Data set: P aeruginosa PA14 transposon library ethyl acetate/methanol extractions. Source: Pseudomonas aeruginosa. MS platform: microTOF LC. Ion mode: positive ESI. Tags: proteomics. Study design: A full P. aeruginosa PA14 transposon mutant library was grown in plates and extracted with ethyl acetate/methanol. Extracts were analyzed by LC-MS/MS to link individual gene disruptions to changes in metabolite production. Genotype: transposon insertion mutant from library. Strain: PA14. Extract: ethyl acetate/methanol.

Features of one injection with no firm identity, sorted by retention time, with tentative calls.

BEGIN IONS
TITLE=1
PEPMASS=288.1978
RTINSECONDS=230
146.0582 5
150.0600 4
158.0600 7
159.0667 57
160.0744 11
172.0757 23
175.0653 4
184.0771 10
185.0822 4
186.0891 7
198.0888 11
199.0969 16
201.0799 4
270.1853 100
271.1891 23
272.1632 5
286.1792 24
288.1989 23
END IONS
Best ion formula, uncertain: C18H26NO2+. This scan alone may not settle the call.
Fragment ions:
  288.1989 C18H26NO2+ (precursor)
  272.1632 C17H22NO2+
  270.1853 C18H24NO+
  186.0891 C12H12NO+
  172.0757 C11H10NO+
  160.0744 C10H10NO+
  158.0600 C10H8NO+
  146.0582 C9H8NO+

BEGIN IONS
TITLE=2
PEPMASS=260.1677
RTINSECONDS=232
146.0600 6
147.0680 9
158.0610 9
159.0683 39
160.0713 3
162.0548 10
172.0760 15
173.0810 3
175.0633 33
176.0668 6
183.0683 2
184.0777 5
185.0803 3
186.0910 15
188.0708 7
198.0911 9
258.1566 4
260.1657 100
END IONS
Probably not a sample metabolite as such: calcium adduct ion, CaC15H26N+.

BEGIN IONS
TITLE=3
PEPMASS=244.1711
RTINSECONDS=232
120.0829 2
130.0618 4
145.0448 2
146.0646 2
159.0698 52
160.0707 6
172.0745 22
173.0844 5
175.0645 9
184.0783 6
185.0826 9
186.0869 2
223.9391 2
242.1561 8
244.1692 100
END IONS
C16H21NO, seen as [M+H]+; assigned to HHQ, CCCCCCCc1cc(=O)c2ccccc2[nH]1.

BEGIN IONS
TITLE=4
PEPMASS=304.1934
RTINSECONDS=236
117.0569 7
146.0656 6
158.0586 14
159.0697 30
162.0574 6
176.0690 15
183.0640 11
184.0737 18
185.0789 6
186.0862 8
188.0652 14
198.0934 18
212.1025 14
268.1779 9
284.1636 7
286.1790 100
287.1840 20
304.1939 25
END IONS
Best ion formula, uncertain: C18H26NO3+.
Fragment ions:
  304.1939 C18H26NO3+ (precursor)
  286.1790 C18H24NO2+
  176.0690 C10H10NO2+
  158.0586 C10H8NO+

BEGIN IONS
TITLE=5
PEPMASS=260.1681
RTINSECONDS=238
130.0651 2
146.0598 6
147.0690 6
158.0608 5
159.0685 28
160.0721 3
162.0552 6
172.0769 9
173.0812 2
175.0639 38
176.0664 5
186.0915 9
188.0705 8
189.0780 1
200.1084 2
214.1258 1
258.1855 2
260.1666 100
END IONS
Probably not a sample metabolite as such: calcium adduct ion, CaC15H26N+.

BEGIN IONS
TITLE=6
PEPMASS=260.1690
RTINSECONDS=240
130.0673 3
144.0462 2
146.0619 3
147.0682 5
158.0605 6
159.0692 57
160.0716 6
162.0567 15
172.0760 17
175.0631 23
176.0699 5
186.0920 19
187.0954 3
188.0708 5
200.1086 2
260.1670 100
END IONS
Probably not a sample metabolite as such: calcium adduct ion, CaC15H26N+.

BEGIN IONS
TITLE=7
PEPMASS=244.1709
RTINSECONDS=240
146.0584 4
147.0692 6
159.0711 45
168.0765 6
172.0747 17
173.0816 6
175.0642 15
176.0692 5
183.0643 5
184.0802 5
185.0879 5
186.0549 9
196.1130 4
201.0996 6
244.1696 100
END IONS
C16H22NO+; most likely C16H21NO as [M+H]+. No structure assigned.

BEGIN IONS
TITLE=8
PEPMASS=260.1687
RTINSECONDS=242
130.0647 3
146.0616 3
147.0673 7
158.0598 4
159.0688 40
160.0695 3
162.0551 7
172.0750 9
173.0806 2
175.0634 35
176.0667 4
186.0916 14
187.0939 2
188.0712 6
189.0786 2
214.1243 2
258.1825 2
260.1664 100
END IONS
Probably not a sample metabolite as such: calcium adduct ion, CaC15H26N+.

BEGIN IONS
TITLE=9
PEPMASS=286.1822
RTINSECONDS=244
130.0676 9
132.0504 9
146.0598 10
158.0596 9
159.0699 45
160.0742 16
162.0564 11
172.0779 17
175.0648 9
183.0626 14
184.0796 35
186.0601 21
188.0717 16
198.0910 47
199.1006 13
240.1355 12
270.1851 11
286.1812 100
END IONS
Tentatively 1-hydroxy-2-(non-1-en-1-yl)quinolin-4-one, CCCCCCCC=Cc1cc(=O)c2ccccc2n1O (C18H23NO2, [M+H]+).

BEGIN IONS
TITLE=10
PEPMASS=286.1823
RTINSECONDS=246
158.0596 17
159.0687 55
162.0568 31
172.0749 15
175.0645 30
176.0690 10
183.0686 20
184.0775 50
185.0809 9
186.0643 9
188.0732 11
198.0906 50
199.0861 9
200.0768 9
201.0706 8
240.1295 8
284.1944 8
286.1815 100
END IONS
Tentatively 1-hydroxy-2-(non-1-en-1-yl)quinolin-4-one, CCCCCCCC=Cc1cc(=O)c2ccccc2n1O (C18H23NO2, [M+H]+). Class: Quinolines and derivatives.
Chance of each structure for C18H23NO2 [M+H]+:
  1-hydroxy-2-(non-1-en-1-yl)quinolin-4-one, CCCCCCCC=Cc1cc(=O)c2ccccc2n1O: 55%
  CCCCCC=CCc1c(C)c(O)c2ccccc2[n+]1[O-]: 17%
  something else: 28%
Fragment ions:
  286.1815 C18H24NO2+ (precursor)
  198.0906 C13H12NO+
  184.0775 C12H10NO+
  172.0749 C11H10NO+
  162.0568 C9H8NO2+
  158.0596 C10H8NO+

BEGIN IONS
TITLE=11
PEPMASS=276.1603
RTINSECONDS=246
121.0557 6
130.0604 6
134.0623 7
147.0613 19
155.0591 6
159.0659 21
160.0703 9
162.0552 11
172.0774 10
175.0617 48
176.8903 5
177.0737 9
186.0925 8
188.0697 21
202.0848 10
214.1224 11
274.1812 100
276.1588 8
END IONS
Ion formula C16H22NO3+; adduct and structure open. This scan alone may not settle the call. Some main peaks are unassigned, so the spectrum may be mixed.

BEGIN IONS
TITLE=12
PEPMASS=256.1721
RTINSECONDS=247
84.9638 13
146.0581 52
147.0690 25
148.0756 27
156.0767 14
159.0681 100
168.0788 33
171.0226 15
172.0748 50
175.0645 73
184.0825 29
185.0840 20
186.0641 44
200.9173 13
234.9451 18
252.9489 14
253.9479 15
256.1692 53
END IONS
Best ion formula, uncertain: C17H22NO+. This scan alone may not settle the call.
Fragment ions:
  256.1692 C17H22NO+ (precursor)
  172.0748 C11H10NO+
  168.0788 C12H10N+
  148.0756 C9H10NO+
  146.0581 C9H8NO+

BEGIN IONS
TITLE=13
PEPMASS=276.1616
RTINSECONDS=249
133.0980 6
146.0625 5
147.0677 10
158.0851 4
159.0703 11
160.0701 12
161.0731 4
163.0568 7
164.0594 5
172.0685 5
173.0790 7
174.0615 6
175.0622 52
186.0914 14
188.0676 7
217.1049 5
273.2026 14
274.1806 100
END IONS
C16H22NO3+; most likely C16H21NO3 as [M+H]+. No structure assigned. Some main peaks are unassigned, so the spectrum may be mixed.

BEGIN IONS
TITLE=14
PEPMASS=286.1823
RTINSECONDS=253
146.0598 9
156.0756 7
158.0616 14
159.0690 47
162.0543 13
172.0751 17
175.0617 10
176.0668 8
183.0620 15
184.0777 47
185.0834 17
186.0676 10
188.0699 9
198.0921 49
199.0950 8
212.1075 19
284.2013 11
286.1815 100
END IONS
Tentatively 1-hydroxy-2-(non-1-en-1-yl)quinolin-4-one, CCCCCCCC=Cc1cc(=O)c2ccccc2n1O (C18H23NO2, [M+H]+). Class: Quinolines and derivatives.
Chance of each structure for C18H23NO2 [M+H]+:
  1-hydroxy-2-(non-1-en-1-yl)quinolin-4-one, CCCCCCCC=Cc1cc(=O)c2ccccc2n1O: 56%
  CCCCCC=CCc1c(C)c(O)c2ccccc2[n+]1[O-]: 17%
  something else: 27%
Fragment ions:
  286.1815 C18H24NO2+ (precursor)
  212.1075 C14H14NO+
  198.0921 C13H12NO+
  188.0699 C11H10NO2+
  184.0777 C12H10NO+
  172.0751 C11H10NO+
  162.0543 C9H8NO2+
  158.0616 C10H8NO+
  146.0598 C9H8NO+

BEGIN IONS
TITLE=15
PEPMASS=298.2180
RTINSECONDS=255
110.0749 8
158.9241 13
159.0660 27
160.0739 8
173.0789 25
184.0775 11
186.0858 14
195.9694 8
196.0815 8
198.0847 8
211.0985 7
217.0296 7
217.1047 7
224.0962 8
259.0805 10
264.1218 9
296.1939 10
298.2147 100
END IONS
Ion formula C20H28NO+; adduct and structure open. This scan alone may not settle the call.
